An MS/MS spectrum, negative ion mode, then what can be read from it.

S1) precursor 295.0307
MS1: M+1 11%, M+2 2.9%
59.012;34 C2H3O2-
103.003;100 C3H3O4-
ID: Ion formula probably C9H11O11-. RT 263 s. CE 30.
Candidates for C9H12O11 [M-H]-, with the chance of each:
- O=C1OC(O)(CO)C(=O)OC(O)(CO)C(=O)OC1CO 0.07
- O=COC1OC(OC(C(=O)O)C(=O)O)C(O)C(O)C1O 0.07
- something else 0.86

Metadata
Sample origin: Arabidopsis thaliana
Acquired on: Thermo Q Exactive HF hybrid Orbitrap
Method: HILIC amide, negative mode
Material: plant tissue
Project: Arabidopsis Nit1 knockout metabolomics
Accession: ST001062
